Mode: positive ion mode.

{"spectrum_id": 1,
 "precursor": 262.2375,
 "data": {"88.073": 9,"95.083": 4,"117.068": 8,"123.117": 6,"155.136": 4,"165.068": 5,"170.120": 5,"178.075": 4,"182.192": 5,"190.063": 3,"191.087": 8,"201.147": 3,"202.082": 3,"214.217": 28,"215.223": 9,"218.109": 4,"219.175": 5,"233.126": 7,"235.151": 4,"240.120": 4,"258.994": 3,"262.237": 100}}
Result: Ion formula probably C14H32NO3+. A better scan would help confirm this. Observed at 195 s.

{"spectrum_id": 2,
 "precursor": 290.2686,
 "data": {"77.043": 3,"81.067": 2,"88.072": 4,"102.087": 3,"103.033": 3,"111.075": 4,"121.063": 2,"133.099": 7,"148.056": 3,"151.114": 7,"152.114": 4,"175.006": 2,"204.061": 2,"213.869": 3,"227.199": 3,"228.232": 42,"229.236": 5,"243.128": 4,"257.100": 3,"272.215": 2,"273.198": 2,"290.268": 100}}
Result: Ion formula probably C16H36NO3+. (p = 0.84). Observed at 195 s.
Peak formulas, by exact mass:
m/z 227.199 C14H27O2+ (loss of C2H9NO)
m/z 228.232 C14H30NO+ (loss of C2H6O2)
m/z 290.268 C16H36NO3+ precursor

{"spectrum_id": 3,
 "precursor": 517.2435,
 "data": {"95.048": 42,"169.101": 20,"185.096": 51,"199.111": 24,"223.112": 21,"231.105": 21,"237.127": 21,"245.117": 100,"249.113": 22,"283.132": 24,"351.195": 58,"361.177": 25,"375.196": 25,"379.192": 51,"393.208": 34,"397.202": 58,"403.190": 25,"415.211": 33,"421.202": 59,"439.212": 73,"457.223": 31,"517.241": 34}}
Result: Ion C28H37O9+, likely [M+H]+ of C28H36O9; structure open. Observed at 197 s.

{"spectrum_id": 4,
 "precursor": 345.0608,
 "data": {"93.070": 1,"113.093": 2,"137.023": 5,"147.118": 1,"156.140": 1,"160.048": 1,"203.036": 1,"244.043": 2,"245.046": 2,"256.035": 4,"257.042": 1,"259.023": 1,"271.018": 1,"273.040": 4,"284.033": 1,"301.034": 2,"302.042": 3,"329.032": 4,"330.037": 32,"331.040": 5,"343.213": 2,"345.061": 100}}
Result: Ion formula probably C17H13O8+. A better scan would help confirm this. Observed at 198 s.

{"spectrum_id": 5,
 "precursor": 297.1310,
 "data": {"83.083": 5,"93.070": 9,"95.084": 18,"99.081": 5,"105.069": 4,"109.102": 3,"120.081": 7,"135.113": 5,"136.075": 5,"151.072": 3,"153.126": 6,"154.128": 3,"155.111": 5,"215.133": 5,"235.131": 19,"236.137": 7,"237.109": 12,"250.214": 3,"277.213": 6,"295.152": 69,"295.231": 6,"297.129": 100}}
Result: Precursor loses C2H4O2 to 237.109. Small ions: 136.075 C8H10NO+, 120.081 C8H10N+, 105.069 C8H9+, 99.081 C6H11O+, 93.070 C7H9+. Formula: undetermined. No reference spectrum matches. Observed at 198 s.

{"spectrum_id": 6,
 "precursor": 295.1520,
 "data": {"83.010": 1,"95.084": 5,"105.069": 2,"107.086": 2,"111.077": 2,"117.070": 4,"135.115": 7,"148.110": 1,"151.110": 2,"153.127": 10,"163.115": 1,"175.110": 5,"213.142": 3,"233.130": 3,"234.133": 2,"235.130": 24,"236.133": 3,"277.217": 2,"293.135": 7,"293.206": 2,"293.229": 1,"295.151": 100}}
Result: Ion formula probably C14H24NaO5+. (p = 0.86). Observed at 199 s.
Structure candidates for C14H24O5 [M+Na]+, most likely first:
CC(=O)OC1CC(C(C)(C)O)C(OC(C)=O)CC1C 19%
other 81%
Peak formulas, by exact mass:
m/z 83.010 C2H4NaO2+
m/z 95.084 C7H11+
m/z 105.069 C8H9+
m/z 107.086 C8H11+
m/z 111.077 C5H12NaO+
m/z 117.070 C9H9+
m/z 151.110 C10H15O+
m/z 153.127 C10H17O+
m/z 175.110 C12H15O+
m/z 235.130 C12H20NaO3+ (loss of C2H4O2)
m/z 295.151 C14H24NaO5+ precursor

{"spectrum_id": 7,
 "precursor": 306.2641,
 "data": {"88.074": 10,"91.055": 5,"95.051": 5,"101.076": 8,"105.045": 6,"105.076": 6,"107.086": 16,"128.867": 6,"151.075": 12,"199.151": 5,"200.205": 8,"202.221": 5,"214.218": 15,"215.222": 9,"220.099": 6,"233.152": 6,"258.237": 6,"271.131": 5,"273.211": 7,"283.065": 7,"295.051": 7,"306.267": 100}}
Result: Small ions: 105.045 C6H5N2+. Formula: undetermined. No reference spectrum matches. Observed at 200 s.

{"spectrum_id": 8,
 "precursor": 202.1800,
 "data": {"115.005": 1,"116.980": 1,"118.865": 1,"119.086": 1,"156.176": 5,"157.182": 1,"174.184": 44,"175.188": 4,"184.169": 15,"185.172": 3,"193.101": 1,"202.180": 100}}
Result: Ion C11H24NO2+, likely [M+H]+ of C11H23NO2; structure open. A better scan would help confirm this. (p = 0.82). Observed at 201 s.
Peak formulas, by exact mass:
m/z 174.184 C10H24NO+ (loss of CO)
m/z 184.169 C11H22NO+ (loss of H2O)
m/z 202.180 C11H24NO2+ precursor

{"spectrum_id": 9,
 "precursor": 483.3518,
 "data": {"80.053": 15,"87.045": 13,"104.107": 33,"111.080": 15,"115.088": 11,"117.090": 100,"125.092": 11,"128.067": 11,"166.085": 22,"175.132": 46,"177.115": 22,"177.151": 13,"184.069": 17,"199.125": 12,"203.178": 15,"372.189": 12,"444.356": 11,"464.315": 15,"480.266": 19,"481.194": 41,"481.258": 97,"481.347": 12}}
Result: [M+H]+ of C24H50O9; probably PPG (8), CC(O)COC(C)COC(C)COC(C)COC(C)COC(C)COC(C)COC(C)CO or a near isomer. Some main peaks are unassigned, so the spectrum may be mixed. Observed at 203 s.

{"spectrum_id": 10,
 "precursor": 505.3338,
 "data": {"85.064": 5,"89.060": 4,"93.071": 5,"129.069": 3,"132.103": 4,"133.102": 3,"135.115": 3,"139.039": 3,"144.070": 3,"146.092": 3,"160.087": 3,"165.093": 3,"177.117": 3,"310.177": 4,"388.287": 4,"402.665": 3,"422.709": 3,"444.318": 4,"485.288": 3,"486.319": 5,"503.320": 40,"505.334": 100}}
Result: Ion formula probably C24H50NaO9+. This ion alone may not settle the call. Observed at 204 s.

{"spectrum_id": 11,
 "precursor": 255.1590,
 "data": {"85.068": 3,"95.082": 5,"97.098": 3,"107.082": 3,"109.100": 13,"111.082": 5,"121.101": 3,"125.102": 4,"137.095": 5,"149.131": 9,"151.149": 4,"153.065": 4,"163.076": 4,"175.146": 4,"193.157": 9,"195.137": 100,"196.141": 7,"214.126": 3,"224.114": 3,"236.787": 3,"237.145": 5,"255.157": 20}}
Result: Ion formula C14H23O4+; adduct and structure open. A better scan would help confirm this. (p = 0.91). Observed at 204 s.
Structure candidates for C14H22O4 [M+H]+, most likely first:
(6-heptyl-5-oxo-2H-pyran-2-yl) acetate, CCCCCCCC1OC(OC(C)=O)C=CC1=O 7%
Pestalolide B, C=C1C(=O)OC(C(=O)OC)C1CCCCCCC 3%
other 90%
Peak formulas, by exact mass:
m/z 109.100 C8H13+
m/z 137.095 C9H13O+
m/z 149.131 C11H17+
m/z 193.157 C13H21O+ (loss of CH2O3)
m/z 195.137 C12H19O2+ (loss of C2H4O2)
m/z 255.157 C14H23O4+ precursor

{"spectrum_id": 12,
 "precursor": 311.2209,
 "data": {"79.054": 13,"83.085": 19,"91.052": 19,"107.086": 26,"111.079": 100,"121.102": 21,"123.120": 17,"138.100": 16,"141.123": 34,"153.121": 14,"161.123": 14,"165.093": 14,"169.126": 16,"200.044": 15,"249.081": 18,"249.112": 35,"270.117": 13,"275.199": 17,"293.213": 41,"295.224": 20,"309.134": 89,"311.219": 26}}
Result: Ion formula C18H31O4+; adduct and structure open. A better scan would help confirm this. Observed at 205 s.

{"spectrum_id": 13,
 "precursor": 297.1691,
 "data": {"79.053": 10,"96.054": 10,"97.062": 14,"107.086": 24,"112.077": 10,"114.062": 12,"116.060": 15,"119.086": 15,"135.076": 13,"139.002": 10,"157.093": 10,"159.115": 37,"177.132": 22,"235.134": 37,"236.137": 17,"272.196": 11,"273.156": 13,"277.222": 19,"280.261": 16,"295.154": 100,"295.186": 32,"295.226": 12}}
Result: Ion formula probably C16H25O5+. A better scan would help confirm this. Observed at 206 s.

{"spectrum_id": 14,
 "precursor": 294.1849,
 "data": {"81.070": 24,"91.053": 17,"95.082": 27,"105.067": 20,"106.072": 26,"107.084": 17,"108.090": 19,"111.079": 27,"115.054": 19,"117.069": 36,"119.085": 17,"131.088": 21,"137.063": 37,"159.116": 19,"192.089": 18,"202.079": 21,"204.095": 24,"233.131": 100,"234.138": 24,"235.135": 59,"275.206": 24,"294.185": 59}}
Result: Tentatively Amitriptylinoxide, C[N+](C)([O-])CCC=C1c2ccccc2CCc2ccccc21 (C20H23NO, [M+H]+). Observed at 206 s.

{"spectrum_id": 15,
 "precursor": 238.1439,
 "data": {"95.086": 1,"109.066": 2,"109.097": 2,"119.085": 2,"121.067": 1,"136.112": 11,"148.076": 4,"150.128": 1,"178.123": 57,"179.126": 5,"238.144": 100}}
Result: Ion formula C13H20NO3+; adduct and structure open. A better scan would help confirm this. Observed at 206 s.

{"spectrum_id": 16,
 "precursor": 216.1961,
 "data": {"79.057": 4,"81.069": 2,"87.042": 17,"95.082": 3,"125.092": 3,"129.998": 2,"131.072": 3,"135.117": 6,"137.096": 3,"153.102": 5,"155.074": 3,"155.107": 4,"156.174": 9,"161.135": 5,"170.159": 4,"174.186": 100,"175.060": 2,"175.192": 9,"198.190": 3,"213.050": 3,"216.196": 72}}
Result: Ion formula C12H26NO2+; adduct and structure open. A better scan would help confirm this. Observed at 206 s.

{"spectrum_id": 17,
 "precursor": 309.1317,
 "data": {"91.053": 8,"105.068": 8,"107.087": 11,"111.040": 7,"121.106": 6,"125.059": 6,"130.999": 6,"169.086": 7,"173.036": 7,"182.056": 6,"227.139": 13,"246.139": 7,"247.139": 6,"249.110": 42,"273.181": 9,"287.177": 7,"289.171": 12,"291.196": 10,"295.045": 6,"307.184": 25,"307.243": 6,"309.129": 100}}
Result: Ion formula probably C14H22NaO6+. A better scan would help confirm this. Observed at 207 s.

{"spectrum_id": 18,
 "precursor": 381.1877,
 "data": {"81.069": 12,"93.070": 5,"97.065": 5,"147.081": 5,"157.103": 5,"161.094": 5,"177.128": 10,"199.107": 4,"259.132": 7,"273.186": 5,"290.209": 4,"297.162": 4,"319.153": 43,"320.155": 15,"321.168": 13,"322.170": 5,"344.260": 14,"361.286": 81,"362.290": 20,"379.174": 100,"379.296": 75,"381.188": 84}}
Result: Ion formula probably C18H30NaO7+. A better scan would help confirm this. Observed at 207 s.

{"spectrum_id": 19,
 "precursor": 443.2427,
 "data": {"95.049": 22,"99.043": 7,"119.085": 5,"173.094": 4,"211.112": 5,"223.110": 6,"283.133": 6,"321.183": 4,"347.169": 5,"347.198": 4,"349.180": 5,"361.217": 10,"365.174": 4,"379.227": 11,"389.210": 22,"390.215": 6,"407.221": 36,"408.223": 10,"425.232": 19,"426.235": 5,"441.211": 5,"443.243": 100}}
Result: Ion C26H35O6+, likely [M+H]+ of C26H34O6; structure open. (p = 0.84). Observed at 208 s.
Peak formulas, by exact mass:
m/z 95.049 C6H7O+
m/z 99.043 C5H7O2+
m/z 119.085 C9H11+
m/z 173.094 C12H13O+
m/z 223.110 C16H15O+
m/z 283.133 C18H19O3+
m/z 321.183 C22H25O2+
m/z 347.198 C24H27O2+ (loss of C2H8O4)
m/z 365.174 C23H25O4+ (loss of C3H10O2)
m/z 389.210 C26H29O3+ (loss of 3 H2O)
m/z 407.221 C26H31O4+ (loss of 2 H2O)
m/z 425.232 C26H33O5+ (loss of H2O)
m/z 443.243 C26H35O6+ precursor

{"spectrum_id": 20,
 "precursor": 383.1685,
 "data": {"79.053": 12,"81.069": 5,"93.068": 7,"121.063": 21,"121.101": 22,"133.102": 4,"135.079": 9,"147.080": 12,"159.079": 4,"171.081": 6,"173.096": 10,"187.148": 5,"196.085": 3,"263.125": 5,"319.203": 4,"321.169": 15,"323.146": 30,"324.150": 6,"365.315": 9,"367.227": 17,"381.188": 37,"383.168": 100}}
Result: Ion formula probably C17H28NaO8+. Observed at 209 s.

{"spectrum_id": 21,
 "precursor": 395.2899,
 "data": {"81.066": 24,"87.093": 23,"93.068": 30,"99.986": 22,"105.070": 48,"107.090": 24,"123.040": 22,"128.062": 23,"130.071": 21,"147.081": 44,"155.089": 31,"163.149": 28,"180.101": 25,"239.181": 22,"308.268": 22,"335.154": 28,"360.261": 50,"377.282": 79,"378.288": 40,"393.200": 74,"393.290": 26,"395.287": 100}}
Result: Ion formula C22H39N2O4+; adduct and structure open. A better scan would help confirm this. Observed at 209 s.

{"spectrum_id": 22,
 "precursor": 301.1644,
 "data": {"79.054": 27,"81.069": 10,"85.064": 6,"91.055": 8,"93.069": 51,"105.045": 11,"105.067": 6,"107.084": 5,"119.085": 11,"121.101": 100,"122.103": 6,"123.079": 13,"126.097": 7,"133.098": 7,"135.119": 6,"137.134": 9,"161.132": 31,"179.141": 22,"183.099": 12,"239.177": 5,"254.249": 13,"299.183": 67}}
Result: Ion formula probably C15H25O6+. A better scan would help confirm this. (p = 0.87). Observed at 211 s.
Peak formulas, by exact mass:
m/z 79.054 C6H7+
m/z 81.069 C6H9+
m/z 85.064 C5H9O+
m/z 93.069 C7H9+
m/z 119.085 C9H11+
m/z 121.101 C9H13+
m/z 123.079 C8H11O+
m/z 161.132 C12H17+

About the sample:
Species: Homo sapiens
Mass spectrometer: maXis
Material: feces (swab extract)
Extract: 90% ethanol
Dataset: AMG 500 09202016
Repository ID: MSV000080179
